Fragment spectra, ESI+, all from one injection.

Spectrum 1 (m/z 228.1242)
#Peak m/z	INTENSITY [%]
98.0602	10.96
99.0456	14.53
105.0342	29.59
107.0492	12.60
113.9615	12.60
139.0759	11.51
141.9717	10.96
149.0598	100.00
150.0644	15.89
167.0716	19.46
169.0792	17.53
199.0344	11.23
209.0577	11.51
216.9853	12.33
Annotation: Tentative composition C11H18NO4+. Confidence 0.89. Eluted at 0.9 min.
Peaks: 98.0602: C5H8NO+; 105.0342: C7H5O+; 107.0492: C7H7O+; 139.0759: C8H11O2+; 149.0598: C9H9O2+; 167.0716: C9H11O3+

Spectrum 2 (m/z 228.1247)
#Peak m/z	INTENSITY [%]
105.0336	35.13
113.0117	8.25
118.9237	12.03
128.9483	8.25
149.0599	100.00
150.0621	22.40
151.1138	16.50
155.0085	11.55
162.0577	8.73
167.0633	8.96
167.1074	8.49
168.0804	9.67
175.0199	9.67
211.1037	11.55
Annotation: Likely 2-(2-Hydroxyethoxy)ethyl benzoate, O=C(OCCOCCO)c1ccccc1 (C11H14O4, [M+NH4]+). Class: Benzene and substituted derivatives. A better scan would help confirm this. Confidence 0.77. Eluted at 0.9 min.
Peaks: 105.0336: C7H5O+ benzoyl; 149.0599: C9H9O2+ (piece *CCOC(=O)c1ccccc1); 167.1074: C10H15O2+
Ranked candidates for C11H14O4 [M+NH4]+: 2-(2-Hydroxyethoxy)ethyl benzoate, O=C(OCCOCCO)c1ccccc1 (0.77); not listed (0.23)

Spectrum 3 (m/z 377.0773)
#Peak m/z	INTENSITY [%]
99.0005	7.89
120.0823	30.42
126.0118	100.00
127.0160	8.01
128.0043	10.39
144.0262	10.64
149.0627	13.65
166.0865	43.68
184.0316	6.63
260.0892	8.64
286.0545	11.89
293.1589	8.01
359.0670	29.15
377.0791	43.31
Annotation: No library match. No formula scored well. Mass differences fit H2O to 359.0670. Eluted at 1.0 min.

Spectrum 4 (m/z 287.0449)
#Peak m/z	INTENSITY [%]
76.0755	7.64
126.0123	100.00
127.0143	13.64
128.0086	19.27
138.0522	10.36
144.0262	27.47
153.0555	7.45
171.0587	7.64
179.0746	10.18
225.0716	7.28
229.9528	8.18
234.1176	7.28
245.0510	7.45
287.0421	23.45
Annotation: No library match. No formula scored well. Low-mass fragments fit 153.0555 C8H9O3+, 76.0755 C3H10NO+. Eluted at 1.0 min.

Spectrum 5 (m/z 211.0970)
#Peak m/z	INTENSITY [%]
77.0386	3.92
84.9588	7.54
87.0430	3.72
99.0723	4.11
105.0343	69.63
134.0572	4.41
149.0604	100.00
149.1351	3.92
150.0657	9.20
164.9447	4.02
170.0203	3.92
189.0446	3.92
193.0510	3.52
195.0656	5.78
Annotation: Likely 2-(2-Hydroxyethoxy)ethyl benzoate, O=C(OCCOCCO)c1ccccc1 (C11H14O4, [M+H]+). Class: Benzene and substituted derivatives. A better scan would help confirm this. Confidence 0.77. Eluted at 1.0 min.
Peaks: 105.0343: C7H5O+ benzoyl; 149.0604: C9H9O2+ (piece *CCOC(=O)c1ccccc1); 195.0656: C10H11O4+
Ranked candidates for C11H14O4 [M+H]+: 2-(2-Hydroxyethoxy)ethyl benzoate, O=C(OCCOCCO)c1ccccc1 (0.77); not listed (0.23)

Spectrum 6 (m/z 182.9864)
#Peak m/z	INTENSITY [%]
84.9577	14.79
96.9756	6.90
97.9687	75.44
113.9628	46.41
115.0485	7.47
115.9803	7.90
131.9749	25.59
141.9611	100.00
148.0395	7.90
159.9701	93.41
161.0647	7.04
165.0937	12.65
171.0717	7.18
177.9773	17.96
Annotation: Reads as inorganic or metal-containing ion. Confidence 0.80. Eluted at 0.8 min.

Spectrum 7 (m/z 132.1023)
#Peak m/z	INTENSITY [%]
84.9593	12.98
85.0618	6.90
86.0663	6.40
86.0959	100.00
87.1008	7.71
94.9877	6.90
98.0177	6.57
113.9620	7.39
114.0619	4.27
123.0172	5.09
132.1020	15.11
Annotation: C6H14NO2+; most likely C6H13NO2 as [M+H]+. No structure assigned. Class: Carboxylic acids and derivatives. A better scan would help confirm this. Confidence 0.92. Eluted at 1.0 min.
Peaks: 86.0959: C5H12N+; 132.1020: precursor
Ranked candidates for C6H13NO2 [M+H]+: Leucine, CC(C)CC(N)C(=O)O (0.44); Isoleucine, CCC(C)C(N)C(=O)O (0.06); not listed (0.50)

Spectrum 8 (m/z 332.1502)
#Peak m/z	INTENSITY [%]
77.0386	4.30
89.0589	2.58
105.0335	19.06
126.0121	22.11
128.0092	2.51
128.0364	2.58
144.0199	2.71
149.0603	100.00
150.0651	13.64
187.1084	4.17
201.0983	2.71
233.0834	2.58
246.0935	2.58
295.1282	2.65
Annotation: Tentative composition C18H22NO5+. A better scan would help confirm this. Confidence 0.81. Eluted at 0.9 min.
Peaks: 77.0386: C6H5+; 105.0335: C7H5O+; 149.0603: C9H9O2+

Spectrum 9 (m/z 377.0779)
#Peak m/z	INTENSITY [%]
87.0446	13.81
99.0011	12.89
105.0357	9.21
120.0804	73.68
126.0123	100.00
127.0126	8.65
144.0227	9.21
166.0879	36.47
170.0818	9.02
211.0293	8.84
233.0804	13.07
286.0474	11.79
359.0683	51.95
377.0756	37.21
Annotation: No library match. No formula scored well. Mass differences fit H2O to 359.0683. Low-mass fragments fit 170.0818 C8H12NO3+, 87.0446 C4H7O2+. Eluted at 1.1 min.

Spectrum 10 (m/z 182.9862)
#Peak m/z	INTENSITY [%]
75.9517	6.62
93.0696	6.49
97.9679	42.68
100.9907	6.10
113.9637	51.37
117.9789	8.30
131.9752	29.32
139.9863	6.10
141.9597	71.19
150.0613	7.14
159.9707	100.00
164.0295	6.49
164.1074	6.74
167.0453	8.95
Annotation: Reads as inorganic or metal-containing ion. Confidence 0.80. Eluted at 0.8 min.

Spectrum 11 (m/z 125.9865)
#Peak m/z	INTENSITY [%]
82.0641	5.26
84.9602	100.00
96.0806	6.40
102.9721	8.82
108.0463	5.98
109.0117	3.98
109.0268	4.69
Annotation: Probably not a sample metabolite as such: calcium adduct ion, CaC3H4NO2+. Confidence 0.65. Eluted at 1.0 min.

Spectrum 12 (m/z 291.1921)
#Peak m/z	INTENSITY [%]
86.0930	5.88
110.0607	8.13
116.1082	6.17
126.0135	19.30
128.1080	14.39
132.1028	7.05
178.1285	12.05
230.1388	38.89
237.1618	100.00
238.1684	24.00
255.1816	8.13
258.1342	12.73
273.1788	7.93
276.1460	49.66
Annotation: Composition C13H27N2O5+; not identified further. A better scan would help confirm this. Eluted at 1.0 min.

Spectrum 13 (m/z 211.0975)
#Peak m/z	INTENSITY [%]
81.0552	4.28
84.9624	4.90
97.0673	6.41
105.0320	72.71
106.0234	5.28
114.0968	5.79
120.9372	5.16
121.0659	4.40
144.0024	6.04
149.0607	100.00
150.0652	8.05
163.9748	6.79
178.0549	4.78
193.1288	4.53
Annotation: C11H15O4+; most likely C11H14O4 as [M+H]+. No structure assigned. A better scan would help confirm this. Confidence 0.76. Eluted at 1.0 min.
Peaks: 121.0659: C8H9O+; 149.0607: C9H9O2+
Ranked candidates for C11H14O4 [M+H]+: 2-(2-Hydroxyethoxy)ethyl benzoate, O=C(OCCOCCO)c1ccccc1 (0.39); 2-(methoxymethoxy)ethyl benzoate, COCOCCOC(=O)c1ccccc1 (0.04); not listed (0.57)

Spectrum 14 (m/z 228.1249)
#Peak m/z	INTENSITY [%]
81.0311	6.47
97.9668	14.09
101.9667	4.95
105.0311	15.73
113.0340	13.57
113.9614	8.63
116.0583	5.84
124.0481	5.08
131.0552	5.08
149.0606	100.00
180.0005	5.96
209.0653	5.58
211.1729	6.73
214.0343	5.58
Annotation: Composition C11H18NO4+; not identified further. A better scan would help confirm this. Confidence 0.94. Eluted at 0.8 min.
Peaks: 149.0606: C9H9O2+
Ranked candidates for C11H14O4 [M+NH4]+: 2-(2-Hydroxyethoxy)ethyl benzoate, O=C(OCCOCCO)c1ccccc1 (0.18); not listed (0.82)

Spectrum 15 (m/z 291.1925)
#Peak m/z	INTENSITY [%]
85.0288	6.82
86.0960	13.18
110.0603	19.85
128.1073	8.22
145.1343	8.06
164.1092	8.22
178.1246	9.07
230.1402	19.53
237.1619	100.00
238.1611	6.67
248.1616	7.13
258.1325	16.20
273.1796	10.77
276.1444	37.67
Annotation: Composition C13H27N2O5+; not identified further. A better scan would help confirm this. Eluted at 1.0 min.

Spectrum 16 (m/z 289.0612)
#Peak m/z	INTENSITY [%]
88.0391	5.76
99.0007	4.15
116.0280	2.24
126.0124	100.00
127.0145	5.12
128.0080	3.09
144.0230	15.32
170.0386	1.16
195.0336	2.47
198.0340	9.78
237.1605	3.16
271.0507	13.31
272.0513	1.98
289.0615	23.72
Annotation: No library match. Formula candidates: C9H13N4O5S+ (score 0.79, explains 79%). If right, neutral C9H12N4O5S, [M+H]+. Assuming C9H13N4O5S+: fragment formulas: 271.0507 C9H11N4O4S+, 198.0340 C7H8N3O2S+, 144.0230 C4H6N3OS+, 126.0124 C4H4N3S+, 99.0007 C3H3N2S+, 88.0391 C3H6NO2+. Mass differences fit H2O to 271.0507. Eluted at 0.9 min.

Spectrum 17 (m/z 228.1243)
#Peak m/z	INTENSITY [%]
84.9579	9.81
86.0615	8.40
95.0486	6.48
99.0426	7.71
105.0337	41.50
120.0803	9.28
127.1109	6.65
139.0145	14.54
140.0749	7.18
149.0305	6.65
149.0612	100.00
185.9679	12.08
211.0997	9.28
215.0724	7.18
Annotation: Tentative composition C11H18NO4+. Confidence 0.53. Eluted at 0.9 min.
Peaks: 95.0486: C6H7O+; 105.0337: C7H5O+; 120.0803: C8H10N+; 149.0612: C9H9O2+

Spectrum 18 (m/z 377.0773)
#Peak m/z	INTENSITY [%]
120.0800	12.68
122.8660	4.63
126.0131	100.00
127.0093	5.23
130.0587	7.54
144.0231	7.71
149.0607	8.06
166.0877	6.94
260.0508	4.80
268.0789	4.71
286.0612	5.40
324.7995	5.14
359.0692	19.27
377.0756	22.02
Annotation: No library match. Formula candidates: C12H17N4O8S+ (score 0.18, explains 54%). Eluted at 1.0 min.

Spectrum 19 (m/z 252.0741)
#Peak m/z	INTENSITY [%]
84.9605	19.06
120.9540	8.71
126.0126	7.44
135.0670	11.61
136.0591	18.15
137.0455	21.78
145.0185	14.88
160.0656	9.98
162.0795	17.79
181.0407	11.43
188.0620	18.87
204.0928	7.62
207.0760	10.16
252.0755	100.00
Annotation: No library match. No formula scored well. Low-mass fragments fit 135.0670 C6H7N4+. Eluted at 0.9 min.

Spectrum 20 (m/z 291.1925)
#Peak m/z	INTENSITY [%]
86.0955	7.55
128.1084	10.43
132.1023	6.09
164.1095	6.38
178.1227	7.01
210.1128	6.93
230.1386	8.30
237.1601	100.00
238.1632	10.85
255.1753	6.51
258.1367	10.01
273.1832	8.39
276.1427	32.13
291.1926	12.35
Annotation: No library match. No formula scored well. Mass differences fit 3 H2O to 237.1601. Low-mass fragments fit 132.1023 C6H14NO2+. Eluted at 1.0 min.

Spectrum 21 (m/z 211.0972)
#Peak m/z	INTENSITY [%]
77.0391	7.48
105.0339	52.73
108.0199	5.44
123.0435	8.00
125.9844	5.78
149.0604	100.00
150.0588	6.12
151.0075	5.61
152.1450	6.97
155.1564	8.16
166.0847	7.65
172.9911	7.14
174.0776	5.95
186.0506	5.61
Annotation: C11H15O4+; most likely C11H14O4 as [M+H]+. No structure assigned. Confidence 0.85. Eluted at 1.1 min.
Peaks: 77.0391: C6H5+; 105.0339: C7H5O+; 123.0435: C7H7O2+; 149.0604: C9H9O2+
Ranked candidates for C11H14O4 [M+H]+: 2-(2-Hydroxyethoxy)ethyl benzoate, O=C(OCCOCCO)c1ccccc1 (0.29); not listed (0.71)

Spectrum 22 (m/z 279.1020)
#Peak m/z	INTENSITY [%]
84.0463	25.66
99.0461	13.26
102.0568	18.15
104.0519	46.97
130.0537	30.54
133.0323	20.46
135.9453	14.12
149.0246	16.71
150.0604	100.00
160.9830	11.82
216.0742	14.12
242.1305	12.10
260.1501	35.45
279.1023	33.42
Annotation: Composition C10H19N2O5S+; not identified further. Some main peaks are unassigned, so the spectrum may be mixed. Eluted at 1.0 min.

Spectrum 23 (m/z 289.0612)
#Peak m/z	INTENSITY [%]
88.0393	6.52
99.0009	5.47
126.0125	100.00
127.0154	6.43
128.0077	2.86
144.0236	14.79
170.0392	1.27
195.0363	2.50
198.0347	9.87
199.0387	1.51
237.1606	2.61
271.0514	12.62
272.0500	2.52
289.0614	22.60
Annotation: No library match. Formula candidates: C9H13N4O5S+ (score 0.65, explains 67%). If right, neutral C9H12N4O5S, [M+H]+. Assuming C9H13N4O5S+: main product ions: 271.0514 C9H11N4O4S+, 198.0347 C7H8N3O2S+, 144.0236 C4H6N3OS+, 126.0125 C4H4N3S+, 99.0009 C3H3N2S+, 88.0393 C3H6NO2+. Mass differences fit H2O to 271.0514. Eluted at 0.9 min.

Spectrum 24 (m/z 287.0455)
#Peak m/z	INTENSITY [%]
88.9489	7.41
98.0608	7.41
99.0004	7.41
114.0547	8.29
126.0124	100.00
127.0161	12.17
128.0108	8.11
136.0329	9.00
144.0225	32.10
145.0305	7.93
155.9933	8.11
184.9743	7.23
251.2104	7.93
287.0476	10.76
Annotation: Tentative composition C9H11N4O5S+. Confidence 0.53. Eluted at 1.1 min.
Peaks: 98.0608: C5H8NO+; 114.0547: C5H8NO2+; 126.0124: C4H4N3S+; 144.0225: C4H6N3OS+; 287.0476: precursor

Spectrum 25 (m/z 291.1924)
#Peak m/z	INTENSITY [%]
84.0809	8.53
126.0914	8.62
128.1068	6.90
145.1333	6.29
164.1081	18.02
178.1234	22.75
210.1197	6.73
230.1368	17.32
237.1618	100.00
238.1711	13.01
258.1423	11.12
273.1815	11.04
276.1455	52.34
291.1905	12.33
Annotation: Composition C13H27N2O5+; not identified further. A better scan would help confirm this. Eluted at 1.0 min.

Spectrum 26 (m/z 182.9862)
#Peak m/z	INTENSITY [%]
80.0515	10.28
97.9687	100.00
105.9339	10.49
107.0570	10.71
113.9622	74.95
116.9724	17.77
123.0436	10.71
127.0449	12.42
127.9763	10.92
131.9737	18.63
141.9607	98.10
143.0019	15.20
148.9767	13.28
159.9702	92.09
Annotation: Reads as inorganic or metal-containing ion. A better scan would help confirm this. Confidence 0.78. Eluted at 0.8 min.

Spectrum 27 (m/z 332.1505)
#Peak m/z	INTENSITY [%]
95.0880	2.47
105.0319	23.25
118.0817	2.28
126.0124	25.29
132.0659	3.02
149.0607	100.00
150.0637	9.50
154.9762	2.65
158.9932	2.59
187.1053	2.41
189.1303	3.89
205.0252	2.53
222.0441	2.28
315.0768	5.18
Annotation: Tentative composition C18H22NO5+. A better scan would help confirm this. Confidence 0.81. Eluted at 0.9 min.
Peaks: 149.0607: C9H9O2+

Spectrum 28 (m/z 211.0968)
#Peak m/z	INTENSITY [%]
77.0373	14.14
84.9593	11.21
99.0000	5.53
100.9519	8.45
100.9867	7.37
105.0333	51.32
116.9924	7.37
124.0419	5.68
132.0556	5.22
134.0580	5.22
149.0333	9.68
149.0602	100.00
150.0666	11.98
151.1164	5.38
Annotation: C11H15O4+; most likely C11H14O4 as [M+H]+. No structure assigned. A better scan would help confirm this. Confidence 0.88. Eluted at 1.0 min.
Peaks: 100.9867: C3HO4+; 105.0333: C7H5O+; 149.0602: C9H9O2+
Ranked candidates for C11H14O4 [M+H]+: 2-(2-Hydroxyethoxy)ethyl benzoate, O=C(OCCOCCO)c1ccccc1 (0.32); 2-(methoxymethoxy)ethyl benzoate, COCOCCOC(=O)c1ccccc1 (0.16); not listed (0.52)

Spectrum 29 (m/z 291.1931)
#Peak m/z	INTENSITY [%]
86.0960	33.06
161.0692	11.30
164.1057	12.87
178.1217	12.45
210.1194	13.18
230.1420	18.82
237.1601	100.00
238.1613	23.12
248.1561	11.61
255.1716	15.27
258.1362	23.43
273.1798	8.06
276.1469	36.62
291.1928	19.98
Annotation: C13H27N2O5+; most likely C13H26N2O5 as [M+H]+. No structure assigned. A better scan would help confirm this. Confidence 0.88. Eluted at 1.0 min.
Peaks: 86.0960: C5H12N+; 237.1601: C13H21N2O2+; 255.1716: C13H23N2O3+; 291.1928: precursor

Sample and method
Sample origin: Homo sapiens
Mass spectrometer: maXis
Recent antibiotic use: <1 week
Clinical group: rotavirus vaccine responder
Material: stool
Extract: ethanol extraction
Study: CMI - UVA Fecal Metabolomics 10.11.2018
Keywords: CMI, GNPS, Fecal, Metabolomics
